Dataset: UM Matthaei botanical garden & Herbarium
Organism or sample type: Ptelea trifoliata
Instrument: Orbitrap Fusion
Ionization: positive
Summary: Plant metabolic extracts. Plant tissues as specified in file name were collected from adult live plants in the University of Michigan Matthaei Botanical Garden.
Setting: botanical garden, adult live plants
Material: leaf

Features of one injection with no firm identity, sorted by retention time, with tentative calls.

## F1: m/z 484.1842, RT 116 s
322.1280; 100 [C16H20NO6+] | 484.1808; 36 [C22H30NO11+ (precursor)]
322.2002; 24 [C18H28NO4+] | 250.0706; 15 [C12H12NO5+]
304.1903; 14 [C18H26NO3+] | 304.1179; 5 [C16H18NO5+]
182.0810; 3 | 262.1071; 2
222.1488; 2 | 466.2427; 2
Identity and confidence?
C22H30NO11+; most likely C22H29NO11 as [M+H]+. No structure assigned.

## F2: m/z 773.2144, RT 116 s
303.0496; 100 [C15H11O7+] | 465.1030; 30 [C21H21O12+]
85.0289; 16 [C4H5O2+] | 71.0497; 6 [C4H7O+]
129.0547; 5 [C6H9O3+]
Best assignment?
C33H41O21+; most likely C33H40O21 as [M+H]+. No structure assigned. Likely class: Flavonoids.
Possible structures for C33H40O21 [M+H]+ (probability): CC1OC(OC2C(Oc3c(-c4ccc(O)c(O)c4)oc4cc(OC5OC(CO)C(O)C(O)C5O)cc(O)c4c3=O)OC(CO)C(O)C2O)C(O)C(O)C1O: 8%; CC1OC(OCC2OC(Oc3c(-c4ccc(O)cc4)oc4cc(O)c(OC5OC(CO)C(O)C(O)C5O)c(O)c4c3=O)C(O)C(O)C2O)C(O)C(O)C1O: 4%; CC1OC(OCC2OC(Oc3cc(O)c4c(=O)c(OC5OC(CO)C(O)C(O)C5O)c(-c5ccc(O)c(O)c5)oc4c3)C(O)C(O)C2O)C(O)C(O)C1O: 3%; other: 85%

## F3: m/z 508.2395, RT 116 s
132.1019; 100 | 311.1121; 39
86.0969; 39 | 179.0700; 6 [C10H11O3+]
293.1020; 4 | 163.0387; 4
191.0699; 3 | 167.0703; 3
137.0595; 3 | 147.0435; 3
311.1476; 3 | 251.0908; 2
177.0548; 2 | 233.0810; 2
Annotation?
Composition C22H38NO12+; not identified further. This scan alone may not settle the call.
